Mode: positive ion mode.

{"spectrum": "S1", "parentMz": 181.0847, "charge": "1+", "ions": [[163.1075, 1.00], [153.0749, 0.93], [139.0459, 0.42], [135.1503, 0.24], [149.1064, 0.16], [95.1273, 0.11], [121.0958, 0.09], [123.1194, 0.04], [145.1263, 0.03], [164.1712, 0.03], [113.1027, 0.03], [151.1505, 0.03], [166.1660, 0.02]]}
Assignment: Tentative composition C10H13O3+. This scan alone may not settle the call. Much of the strong signal is not assigned to this ion. Observed at 11.2 min.

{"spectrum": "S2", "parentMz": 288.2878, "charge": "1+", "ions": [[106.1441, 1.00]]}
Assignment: Tentative composition C17H38NO2+. This scan alone may not settle the call. Much of the strong signal is not assigned to this ion. Observed at 11.2 min.

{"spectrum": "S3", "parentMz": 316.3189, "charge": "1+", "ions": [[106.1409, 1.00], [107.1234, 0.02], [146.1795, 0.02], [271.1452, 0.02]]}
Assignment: Tentative composition C19H42NO2+. This scan alone may not settle the call. Much of the strong signal is not assigned to this ion. Observed at 11.2 min.

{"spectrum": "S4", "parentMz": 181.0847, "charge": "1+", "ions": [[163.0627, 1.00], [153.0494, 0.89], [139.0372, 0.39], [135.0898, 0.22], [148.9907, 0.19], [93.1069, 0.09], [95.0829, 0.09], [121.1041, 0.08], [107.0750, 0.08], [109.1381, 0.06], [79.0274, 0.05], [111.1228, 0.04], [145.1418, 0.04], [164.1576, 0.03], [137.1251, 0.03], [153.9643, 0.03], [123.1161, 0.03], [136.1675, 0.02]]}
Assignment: Tentative composition C10H13O3+. This scan alone may not settle the call. Much of the strong signal is not assigned to this ion. Observed at 11.2 min.

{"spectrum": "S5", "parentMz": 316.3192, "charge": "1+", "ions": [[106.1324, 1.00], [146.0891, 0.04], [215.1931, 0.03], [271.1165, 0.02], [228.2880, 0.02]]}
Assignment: Tentative composition C19H42NO2+. This scan alone may not settle the call. Much of the strong signal is not assigned to this ion. Observed at 11.3 min.

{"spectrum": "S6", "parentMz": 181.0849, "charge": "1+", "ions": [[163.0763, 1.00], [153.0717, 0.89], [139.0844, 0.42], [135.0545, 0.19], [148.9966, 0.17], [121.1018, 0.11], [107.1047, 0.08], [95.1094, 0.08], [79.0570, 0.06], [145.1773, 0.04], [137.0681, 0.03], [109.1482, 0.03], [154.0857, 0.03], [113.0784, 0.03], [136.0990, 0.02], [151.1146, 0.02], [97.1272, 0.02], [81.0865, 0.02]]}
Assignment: Tentative composition C10H13O3+. This scan alone may not settle the call. Much of the strong signal is not assigned to this ion. Observed at 11.3 min.

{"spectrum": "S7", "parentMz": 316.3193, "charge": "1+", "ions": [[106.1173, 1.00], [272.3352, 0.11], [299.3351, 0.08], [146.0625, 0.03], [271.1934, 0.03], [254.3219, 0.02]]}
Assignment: Tentative composition C19H42NO2+. This scan alone may not settle the call. Much of the strong signal is not assigned to this ion. Observed at 11.3 min.

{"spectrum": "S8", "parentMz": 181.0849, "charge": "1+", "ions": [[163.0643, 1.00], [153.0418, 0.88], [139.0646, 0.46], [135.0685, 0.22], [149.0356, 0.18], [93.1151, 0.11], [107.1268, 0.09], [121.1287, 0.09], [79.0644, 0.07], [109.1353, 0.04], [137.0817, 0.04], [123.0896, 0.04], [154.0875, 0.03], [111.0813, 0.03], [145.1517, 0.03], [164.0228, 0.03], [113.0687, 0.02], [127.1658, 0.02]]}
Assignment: Tentative composition C10H13O3+. This scan alone may not settle the call. Much of the strong signal is not assigned to this ion. Observed at 11.3 min.

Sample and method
Sample origin: Homo sapiens
MS platform: LTQ Orbitrap Velos (Thermo Scientific)
Sample: material: maternal plasma
Data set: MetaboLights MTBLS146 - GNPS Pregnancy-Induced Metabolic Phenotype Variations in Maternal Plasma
Keywords: Homo sapiens
Repository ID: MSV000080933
